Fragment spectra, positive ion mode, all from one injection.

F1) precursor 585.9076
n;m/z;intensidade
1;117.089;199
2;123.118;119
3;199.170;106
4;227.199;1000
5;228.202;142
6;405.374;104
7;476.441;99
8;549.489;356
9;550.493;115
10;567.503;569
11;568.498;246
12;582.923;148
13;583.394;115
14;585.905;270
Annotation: Unassigned. It comes off at 8.6 min.

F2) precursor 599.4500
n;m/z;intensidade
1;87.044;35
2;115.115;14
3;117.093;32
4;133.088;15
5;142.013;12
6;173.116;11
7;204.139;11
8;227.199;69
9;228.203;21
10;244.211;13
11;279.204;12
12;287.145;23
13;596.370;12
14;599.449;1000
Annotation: Ion formula probably C32H64NaO8+. A better scan would help confirm this. It comes off at 8.6 min.

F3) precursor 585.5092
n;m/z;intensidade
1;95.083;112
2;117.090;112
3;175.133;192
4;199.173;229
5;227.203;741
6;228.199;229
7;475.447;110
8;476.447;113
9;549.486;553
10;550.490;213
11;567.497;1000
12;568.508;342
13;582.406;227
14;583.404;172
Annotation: Ion formula probably C35H69O6+. It comes off at 8.6 min.

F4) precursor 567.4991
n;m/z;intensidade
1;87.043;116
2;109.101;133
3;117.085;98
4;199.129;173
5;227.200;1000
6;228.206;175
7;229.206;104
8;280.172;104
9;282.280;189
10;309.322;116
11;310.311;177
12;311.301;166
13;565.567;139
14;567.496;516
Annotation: Ion formula probably C35H67O5+. It comes off at 8.6 min.

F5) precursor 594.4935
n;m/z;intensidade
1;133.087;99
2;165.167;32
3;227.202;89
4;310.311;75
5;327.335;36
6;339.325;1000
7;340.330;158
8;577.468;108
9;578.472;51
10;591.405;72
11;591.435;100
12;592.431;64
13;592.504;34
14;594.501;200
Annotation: Ion formula probably C32H68NO8+. Another ion of the same compound would help confirm this. Some main peaks are unassigned, so the spectrum may be mixed. It comes off at 8.7 min.

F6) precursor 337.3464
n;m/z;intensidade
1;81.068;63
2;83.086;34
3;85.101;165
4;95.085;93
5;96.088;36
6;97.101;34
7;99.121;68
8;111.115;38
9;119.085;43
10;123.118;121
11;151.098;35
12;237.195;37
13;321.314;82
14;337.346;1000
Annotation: Ion C23H45O+, likely [M+H]+ of C23H44O; structure open. It comes off at 8.7 min.

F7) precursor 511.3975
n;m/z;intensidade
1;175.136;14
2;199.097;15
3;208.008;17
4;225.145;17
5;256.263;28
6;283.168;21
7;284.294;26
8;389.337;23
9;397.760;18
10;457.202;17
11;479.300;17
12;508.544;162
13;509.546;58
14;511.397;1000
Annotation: Ion formula probably C28H56NaO6+. A better scan would help confirm this. It comes off at 8.7 min.

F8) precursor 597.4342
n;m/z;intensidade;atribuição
1;87.043;7;C4H7O2+
2;115.112;16;C7H15O+
3;117.091;9;C6H13O2+
4;173.153;17;C10H21O2+
5;231.196;8;C13H27O3+
6;311.296;12;
7;339.324;30;C22H43O2+
8;340.329;8;
9;577.478;10;
10;594.494;19;
11;595.490;8;
12;597.435;1000;C32H62NaO8+ (precursor)
Annotation: Ion formula probably C32H62NaO8+. Another ion of the same compound would help confirm this. Estimated probability 0.80. It comes off at 8.7 min.

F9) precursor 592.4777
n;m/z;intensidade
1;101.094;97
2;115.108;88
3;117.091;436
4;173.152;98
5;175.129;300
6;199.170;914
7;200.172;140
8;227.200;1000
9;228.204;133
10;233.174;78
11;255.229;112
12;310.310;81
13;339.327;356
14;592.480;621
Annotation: Ion formula probably C32H66NO8+. Another ion of the same compound would help confirm this. It comes off at 8.7 min.

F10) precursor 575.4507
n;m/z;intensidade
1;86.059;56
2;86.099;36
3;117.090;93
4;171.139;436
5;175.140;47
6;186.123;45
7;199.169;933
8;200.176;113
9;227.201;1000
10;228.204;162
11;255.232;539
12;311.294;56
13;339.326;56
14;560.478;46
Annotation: Ion formula C32H63O8+; adduct and structure open. A better scan would help confirm this. It comes off at 8.7 min.

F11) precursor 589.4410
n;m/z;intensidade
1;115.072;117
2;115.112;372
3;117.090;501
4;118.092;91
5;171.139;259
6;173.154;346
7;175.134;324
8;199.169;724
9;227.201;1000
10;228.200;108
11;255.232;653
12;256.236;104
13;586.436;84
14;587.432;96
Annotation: Fragments with one fitting formula: 173.154 C10H21O2+. It comes off at 8.7 min.

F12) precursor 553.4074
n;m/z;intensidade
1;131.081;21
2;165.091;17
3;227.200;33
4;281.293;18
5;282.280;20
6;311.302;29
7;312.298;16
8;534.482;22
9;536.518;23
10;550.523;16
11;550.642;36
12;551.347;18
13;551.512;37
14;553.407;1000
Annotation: Ion formula C30H58NaO7+; adduct and structure open. Another ion of the same compound would help confirm this. It comes off at 8.8 min.

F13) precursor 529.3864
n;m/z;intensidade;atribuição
1;99.081;176;C6H11O+
2;117.091;586;C6H13O2+
3;146.111;84;
4;166.094;91;
5;175.134;613;
6;190.898;103;
7;199.169;618;C12H23O2+
8;227.199;1000;C14H27O2+
9;233.177;149;
10;255.224;111;
11;283.225;96;C17H31O3+
12;526.377;91;
13;527.395;89;
14;527.439;139;
Annotation: Ion formula probably C33H53O5+. A better scan would help confirm this. Estimated probability 0.72. It comes off at 8.8 min.

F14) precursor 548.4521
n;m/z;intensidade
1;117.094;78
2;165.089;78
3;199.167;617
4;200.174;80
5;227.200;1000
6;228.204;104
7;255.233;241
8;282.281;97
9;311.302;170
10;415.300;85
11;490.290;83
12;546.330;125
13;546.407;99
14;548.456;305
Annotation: Ion formula probably C30H62NO7+. It comes off at 8.8 min.

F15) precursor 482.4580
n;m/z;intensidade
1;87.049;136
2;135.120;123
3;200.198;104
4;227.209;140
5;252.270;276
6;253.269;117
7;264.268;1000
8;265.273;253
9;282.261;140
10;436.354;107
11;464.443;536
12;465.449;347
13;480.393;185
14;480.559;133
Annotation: Ion formula probably C30H60NO3+. Another ion of the same compound would help confirm this. It comes off at 8.8 min.

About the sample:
Source: Homo sapiens
Instrument: maXis
Study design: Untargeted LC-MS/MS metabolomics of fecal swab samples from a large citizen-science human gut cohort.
Material: feces
Clinical group: unhealthy (not otherwise specified)
Extract: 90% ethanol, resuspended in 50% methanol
Title: AmericanGut3K dataset
Keywords: Fecal
